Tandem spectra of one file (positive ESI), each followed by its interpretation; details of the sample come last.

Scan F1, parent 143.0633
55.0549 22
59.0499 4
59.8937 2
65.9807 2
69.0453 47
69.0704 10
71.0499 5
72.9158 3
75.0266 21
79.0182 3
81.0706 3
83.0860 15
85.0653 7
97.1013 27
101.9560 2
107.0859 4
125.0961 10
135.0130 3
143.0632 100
Ion formula probably C6H11N2S+. The call may need more than this one scan. RT 10.3 min.
Assigned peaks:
- 55.0549 = C4H7+ (loss of C2H4N2S)
- 69.0453 = C3H5N2+ (loss of C3H6S)
- 69.0704 = C5H9+ (loss of CH2N2S)
- 75.0266 = C3H7S+ (loss of C3H4N2)
- 81.0706 = C6H9+ (loss of H2N2S)
- 83.0860 = C6H11+ (loss of N2S)
- 143.0632 = C6H11N2S+ (precursor)
Candidates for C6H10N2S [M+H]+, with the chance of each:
- 26% 3-imidazol-1-ylpropane-1-thiol, SCCCn1ccnc1
- 74% other

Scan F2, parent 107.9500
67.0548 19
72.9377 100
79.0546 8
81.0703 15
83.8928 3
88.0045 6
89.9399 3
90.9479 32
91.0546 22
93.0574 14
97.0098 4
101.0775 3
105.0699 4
Reads as iron adduct ion (FeH4O3+). RT 0.8 min.

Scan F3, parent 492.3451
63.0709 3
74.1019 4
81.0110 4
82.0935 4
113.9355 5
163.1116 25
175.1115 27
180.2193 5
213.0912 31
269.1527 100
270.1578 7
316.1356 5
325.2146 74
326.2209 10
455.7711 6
Ion C32H46NO3+, likely [M+NH4]+ of C32H42O3; structure open. RT 11.7 min.
Assigned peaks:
- 163.1116 = C11H15O+
- 175.1115 = C12H15O+
- 213.0912 = C14H13O2+
- 269.1527 = C18H21O2+
- 325.2146 = C22H29O2+ (loss of C10H17NO)
Candidates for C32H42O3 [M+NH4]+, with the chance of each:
- 7% 1-[1,1-bis(4-butoxyphenyl)ethyl]-4-butoxybenzene, CCCCOc1ccc(C(C)(c2ccc(OCCCC)cc2)c2ccc(OCCCC)cc2)cc1
- 5% CC(C)(C)c1ccc(O)c(Cc2cc(C(C)(C)C)cc(Cc3cc(C(C)(C)C)ccc3O)c2O)c1
- 88% other

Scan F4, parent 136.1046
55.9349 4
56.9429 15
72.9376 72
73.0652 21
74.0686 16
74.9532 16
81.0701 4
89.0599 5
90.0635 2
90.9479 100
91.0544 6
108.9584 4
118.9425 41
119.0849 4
Ion formula probably C6H15O3+. What was isolated is the M+1 isotope of that ion. RT 2.7 min.

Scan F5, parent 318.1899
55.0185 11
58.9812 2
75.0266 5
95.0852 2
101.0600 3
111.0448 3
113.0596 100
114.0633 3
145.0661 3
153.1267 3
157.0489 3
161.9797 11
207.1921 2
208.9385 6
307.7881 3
Ion C15H28NO6+, likely [M+NH4]+ of C15H24O6; structure open. RT 9.0 min.
Assigned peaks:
- 55.0185 = C3H3O+
- 113.0596 = C6H9O2+
Candidates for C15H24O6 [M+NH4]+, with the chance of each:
- 23% 2-[2-(2-prop-2-enoyloxypropoxy)propoxy]propyl prop-2-enoate, C=CC(=O)OCC(C)OCC(C)OCC(C)OC(=O)C=C
- 17% C=CC(=O)OCC(C)OCC(C)OC(C)COC(=O)C=C
- 10% C=CC(=O)OC(C)COCC(C)OCC(C)OC(=O)C=C
- 4% 3-[3-(3-prop-2-enoyloxypropoxy)propoxy]propyl prop-2-enoate, C=CC(=O)OCCCOCCCOCCCOC(=O)C=C
- 46% other

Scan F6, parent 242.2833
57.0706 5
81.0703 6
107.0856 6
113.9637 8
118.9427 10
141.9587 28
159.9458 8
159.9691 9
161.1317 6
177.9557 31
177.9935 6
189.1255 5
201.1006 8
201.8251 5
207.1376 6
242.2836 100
Ion formula probably C16H36N+. RT 8.2 min.

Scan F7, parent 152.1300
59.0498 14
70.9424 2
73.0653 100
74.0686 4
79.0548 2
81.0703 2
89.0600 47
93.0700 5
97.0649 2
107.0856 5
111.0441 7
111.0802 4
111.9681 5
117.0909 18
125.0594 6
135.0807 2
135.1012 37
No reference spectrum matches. Formula: undetermined. RT 7.9 min.

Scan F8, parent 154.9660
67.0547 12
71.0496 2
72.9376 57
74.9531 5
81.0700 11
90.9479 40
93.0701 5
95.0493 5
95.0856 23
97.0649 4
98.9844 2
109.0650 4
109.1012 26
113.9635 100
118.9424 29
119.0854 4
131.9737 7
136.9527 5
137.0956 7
Reads as iron adduct ion (FeC4H5NO2+). RT 6.7 min.

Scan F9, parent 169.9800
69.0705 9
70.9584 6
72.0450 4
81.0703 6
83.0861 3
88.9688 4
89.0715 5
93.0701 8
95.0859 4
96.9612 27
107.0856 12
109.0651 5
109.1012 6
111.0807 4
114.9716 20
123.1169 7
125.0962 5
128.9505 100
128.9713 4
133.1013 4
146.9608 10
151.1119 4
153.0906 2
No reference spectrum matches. Formula: undetermined. RT 8.8 min.

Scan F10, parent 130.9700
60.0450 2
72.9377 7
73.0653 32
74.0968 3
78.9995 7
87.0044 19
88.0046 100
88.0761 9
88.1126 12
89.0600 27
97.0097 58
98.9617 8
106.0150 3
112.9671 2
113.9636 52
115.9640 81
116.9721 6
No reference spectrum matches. Formula: undetermined. RT 8.8 min.

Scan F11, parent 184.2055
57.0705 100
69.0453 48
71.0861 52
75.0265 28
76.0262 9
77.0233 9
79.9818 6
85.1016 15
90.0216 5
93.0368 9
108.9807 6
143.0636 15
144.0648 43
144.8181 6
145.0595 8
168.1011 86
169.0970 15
Ion formula C12H26N+; adduct and structure open. Some main peaks are unassigned, so the spectrum may be mixed. RT 13.4 min.

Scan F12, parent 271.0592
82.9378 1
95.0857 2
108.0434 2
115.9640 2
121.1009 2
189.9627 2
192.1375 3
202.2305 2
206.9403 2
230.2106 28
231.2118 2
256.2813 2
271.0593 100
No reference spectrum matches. Formula: undetermined. RT 9.5 min.

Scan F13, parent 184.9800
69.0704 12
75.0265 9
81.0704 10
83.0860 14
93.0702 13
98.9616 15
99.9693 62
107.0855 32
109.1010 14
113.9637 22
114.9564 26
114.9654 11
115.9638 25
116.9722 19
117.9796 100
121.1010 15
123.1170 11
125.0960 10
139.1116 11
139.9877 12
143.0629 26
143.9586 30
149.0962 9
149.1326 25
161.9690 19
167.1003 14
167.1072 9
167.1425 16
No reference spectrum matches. Formula: undetermined. RT 0.4 min.

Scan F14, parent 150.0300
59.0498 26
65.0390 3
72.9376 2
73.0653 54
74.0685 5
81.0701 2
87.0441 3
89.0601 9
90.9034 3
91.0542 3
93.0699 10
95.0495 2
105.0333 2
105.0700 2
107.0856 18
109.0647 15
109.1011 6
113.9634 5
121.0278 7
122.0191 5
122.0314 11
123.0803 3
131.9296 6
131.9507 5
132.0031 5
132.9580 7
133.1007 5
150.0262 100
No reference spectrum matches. Formula: undetermined. By mass alone: 73.0653 C4H9O+. RT 3.4 min.

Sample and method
Organisms in the study include: Bacteria, Fungi
Instrument: Q Exactive Plus
Sample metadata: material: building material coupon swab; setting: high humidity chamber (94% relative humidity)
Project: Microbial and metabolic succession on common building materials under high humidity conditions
